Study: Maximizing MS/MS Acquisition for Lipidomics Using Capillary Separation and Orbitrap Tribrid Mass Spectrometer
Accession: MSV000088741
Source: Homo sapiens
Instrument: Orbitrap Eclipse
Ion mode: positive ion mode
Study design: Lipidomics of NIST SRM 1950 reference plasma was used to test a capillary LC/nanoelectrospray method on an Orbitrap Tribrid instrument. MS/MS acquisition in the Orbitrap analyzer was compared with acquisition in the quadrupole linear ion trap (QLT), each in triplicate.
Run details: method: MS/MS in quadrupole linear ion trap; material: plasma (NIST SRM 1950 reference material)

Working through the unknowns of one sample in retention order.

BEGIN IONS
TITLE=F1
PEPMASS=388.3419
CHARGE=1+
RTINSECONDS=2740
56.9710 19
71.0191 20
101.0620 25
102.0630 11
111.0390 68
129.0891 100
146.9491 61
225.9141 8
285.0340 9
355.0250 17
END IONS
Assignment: Tentative composition C22H46NO4+. Much of the strong signal is not assigned to this ion.

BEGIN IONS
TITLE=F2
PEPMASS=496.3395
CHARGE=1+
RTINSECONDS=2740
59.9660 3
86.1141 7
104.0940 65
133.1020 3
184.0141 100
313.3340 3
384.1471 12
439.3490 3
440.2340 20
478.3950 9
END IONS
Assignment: Tentative composition C24H51NO7P+.

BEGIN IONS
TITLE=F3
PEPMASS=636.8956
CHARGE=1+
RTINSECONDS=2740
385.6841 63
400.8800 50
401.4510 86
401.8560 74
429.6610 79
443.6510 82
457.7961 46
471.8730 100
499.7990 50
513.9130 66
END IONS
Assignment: Likely inorganic or metal-containing ion. (p = 0.65)

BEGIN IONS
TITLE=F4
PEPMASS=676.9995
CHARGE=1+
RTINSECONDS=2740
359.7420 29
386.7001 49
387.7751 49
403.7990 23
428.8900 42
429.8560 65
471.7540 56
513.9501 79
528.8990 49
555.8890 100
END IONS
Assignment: Likely inorganic or metal-containing ion. (p = 0.65)

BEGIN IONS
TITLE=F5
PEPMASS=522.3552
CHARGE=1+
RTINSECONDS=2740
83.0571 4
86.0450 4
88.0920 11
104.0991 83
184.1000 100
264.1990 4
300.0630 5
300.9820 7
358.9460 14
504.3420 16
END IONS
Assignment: Tentative composition C26H53NO7P+. Class: Glycerophospholipids. (p = 0.85).
Peak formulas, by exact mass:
- 504.3420 C26H51NO6P+ (H2O lost)

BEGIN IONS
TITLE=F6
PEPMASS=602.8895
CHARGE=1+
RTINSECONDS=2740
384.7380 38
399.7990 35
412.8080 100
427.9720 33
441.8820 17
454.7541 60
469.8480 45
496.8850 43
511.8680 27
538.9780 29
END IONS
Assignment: Likely inorganic or metal-containing ion. (p = 0.65)

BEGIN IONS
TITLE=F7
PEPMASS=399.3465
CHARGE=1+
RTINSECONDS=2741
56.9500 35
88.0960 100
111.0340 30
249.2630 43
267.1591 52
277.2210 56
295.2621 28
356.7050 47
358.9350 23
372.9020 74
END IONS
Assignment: Tentative composition C24H47O4+. Much of the strong signal is not assigned to this ion.

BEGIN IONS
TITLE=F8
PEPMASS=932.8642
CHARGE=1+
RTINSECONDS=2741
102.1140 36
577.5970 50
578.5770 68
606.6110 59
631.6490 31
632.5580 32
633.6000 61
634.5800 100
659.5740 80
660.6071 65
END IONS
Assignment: Tentative composition C59H114NO6+.

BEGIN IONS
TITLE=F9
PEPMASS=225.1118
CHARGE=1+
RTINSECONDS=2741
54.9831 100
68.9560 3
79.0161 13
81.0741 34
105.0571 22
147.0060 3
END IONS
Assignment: Composition C12H17O4+; not identified further. A better scan would help confirm this. Much of the strong signal is not assigned to this ion.

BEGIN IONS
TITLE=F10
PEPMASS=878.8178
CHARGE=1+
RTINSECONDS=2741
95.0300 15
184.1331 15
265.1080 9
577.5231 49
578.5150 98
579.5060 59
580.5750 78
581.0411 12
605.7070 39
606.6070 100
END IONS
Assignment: Composition C55H108NO6+; not identified further.

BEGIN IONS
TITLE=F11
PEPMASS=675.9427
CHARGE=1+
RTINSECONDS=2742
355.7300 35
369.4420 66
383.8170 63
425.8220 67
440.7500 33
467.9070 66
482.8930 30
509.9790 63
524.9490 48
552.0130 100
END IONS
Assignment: Likely inorganic or metal-containing ion. (p = 0.65)

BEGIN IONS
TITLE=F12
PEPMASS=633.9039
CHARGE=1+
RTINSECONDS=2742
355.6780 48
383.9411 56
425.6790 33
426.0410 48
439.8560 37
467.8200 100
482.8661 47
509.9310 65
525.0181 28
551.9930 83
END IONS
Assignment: Likely inorganic or metal-containing ion. (p = 0.65)

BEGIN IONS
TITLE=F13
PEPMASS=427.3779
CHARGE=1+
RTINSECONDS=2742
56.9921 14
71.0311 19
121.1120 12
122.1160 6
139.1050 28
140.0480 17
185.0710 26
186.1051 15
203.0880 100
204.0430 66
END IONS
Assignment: Composition C26H51O4+; not identified further. A better scan would help confirm this. Much of the strong signal is not assigned to this ion.

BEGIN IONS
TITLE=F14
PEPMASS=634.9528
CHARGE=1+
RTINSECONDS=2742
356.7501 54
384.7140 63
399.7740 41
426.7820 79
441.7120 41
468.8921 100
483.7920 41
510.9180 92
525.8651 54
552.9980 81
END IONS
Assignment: Likely inorganic or metal-containing ion. (p = 0.65)

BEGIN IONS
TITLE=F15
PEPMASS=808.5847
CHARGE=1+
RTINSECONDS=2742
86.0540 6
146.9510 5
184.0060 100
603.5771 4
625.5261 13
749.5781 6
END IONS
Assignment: Tentative composition C46H83NO8P+. (p = 0.60)

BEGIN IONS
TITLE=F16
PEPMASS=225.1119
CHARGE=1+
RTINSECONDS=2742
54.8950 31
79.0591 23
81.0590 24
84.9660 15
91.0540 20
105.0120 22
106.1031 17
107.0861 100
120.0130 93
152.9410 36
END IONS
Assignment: Tentative composition C12H17O4+. Much of the strong signal is not assigned to this ion.

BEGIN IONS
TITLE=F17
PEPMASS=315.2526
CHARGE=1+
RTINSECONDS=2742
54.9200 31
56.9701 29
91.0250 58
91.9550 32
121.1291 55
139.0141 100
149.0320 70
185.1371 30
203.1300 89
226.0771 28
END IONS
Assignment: Not annotated.

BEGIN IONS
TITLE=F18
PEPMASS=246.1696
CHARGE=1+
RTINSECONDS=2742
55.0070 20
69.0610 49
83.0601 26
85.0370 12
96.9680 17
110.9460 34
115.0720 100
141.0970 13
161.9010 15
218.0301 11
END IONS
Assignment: Tentative composition C12H24NO4+. Much of the strong signal is not assigned to this ion.

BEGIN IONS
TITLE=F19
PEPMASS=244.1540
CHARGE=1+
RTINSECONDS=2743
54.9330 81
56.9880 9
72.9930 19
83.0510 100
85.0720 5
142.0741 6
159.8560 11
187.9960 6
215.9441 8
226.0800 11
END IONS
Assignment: Tentative composition C12H22NO4+. A better scan would help confirm this. Much of the strong signal is not assigned to this ion.

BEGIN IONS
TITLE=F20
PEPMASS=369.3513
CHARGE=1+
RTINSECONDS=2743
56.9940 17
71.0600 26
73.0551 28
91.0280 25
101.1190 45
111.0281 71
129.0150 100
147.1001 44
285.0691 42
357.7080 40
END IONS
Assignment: Tentative composition C27H45+. Possibly formed in the source. Much of the strong signal is not assigned to this ion.

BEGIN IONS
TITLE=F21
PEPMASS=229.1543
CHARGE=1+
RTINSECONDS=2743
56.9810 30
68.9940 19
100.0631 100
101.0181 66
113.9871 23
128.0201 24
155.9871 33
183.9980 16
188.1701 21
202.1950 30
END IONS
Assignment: Tentative composition C11H21N2O3+. A better scan would help confirm this. Much of the strong signal is not assigned to this ion.

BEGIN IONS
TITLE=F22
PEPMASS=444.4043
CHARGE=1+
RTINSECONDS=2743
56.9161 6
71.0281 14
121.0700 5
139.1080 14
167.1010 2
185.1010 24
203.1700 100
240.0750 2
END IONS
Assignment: Tentative composition C26H54NO4+. Much of the strong signal is not assigned to this ion.

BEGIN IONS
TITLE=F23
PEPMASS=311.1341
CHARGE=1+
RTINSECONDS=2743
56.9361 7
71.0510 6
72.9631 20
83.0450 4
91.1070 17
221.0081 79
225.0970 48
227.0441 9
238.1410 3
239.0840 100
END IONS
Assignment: Likely siloxane background ion. A better scan would help confirm this. (p = 0.93)

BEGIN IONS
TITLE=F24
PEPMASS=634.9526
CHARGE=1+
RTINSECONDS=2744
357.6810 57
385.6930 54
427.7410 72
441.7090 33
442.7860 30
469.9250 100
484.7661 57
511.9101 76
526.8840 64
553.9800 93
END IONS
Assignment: Likely inorganic or metal-containing ion. (p = 0.65)

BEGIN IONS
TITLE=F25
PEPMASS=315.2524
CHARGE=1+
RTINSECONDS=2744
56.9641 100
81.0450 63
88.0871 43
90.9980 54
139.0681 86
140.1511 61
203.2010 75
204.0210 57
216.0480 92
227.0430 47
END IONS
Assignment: Unknown.

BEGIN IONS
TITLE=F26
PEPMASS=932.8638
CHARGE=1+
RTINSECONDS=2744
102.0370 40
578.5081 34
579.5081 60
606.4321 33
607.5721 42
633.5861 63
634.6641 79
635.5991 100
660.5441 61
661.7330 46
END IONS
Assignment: Tentative composition C59H114NO6+. Much of the strong signal is not assigned to this ion.

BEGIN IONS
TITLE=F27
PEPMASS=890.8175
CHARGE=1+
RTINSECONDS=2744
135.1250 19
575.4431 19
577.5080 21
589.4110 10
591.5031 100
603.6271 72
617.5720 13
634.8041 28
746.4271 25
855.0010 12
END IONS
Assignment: Tentative composition C56H108NO6+.

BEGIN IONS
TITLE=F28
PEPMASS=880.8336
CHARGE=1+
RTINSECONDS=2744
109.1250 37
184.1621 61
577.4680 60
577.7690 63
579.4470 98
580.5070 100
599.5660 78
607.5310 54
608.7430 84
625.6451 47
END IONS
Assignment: Tentative composition C55H110NO6+. Much of the strong signal is not assigned to this ion.

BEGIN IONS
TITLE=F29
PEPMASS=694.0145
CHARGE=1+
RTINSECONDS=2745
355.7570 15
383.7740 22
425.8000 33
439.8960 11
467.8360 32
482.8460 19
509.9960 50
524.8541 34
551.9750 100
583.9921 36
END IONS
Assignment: Likely inorganic or metal-containing ion. (p = 0.65)

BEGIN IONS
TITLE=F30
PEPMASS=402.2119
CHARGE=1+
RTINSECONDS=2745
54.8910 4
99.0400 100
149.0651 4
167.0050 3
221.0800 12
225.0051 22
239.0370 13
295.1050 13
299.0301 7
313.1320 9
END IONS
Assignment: Likely siloxane background ion. A better scan would help confirm this. (p = 0.93)

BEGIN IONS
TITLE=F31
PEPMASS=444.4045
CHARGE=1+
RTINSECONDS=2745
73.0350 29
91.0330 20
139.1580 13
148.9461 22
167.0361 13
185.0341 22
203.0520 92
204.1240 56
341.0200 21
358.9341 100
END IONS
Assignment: Tentative composition C26H54NO4+. Much of the strong signal is not assigned to this ion.

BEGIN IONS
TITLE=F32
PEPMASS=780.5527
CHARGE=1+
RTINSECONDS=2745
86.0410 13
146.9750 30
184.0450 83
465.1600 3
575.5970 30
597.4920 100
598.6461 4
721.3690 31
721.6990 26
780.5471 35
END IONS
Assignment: Tentative composition C44H79NO8P+.

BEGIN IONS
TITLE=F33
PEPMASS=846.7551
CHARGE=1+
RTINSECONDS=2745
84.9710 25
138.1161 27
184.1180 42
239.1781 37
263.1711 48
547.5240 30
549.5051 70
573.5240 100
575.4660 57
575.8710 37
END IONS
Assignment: Tentative composition C53H100NO6+.

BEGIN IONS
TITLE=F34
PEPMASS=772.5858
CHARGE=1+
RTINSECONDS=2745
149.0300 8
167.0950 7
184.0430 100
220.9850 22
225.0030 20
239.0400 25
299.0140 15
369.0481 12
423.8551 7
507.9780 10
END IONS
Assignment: Tentative composition C43H83NO8P+. Class: Glycerophospholipids. (p = 0.57)
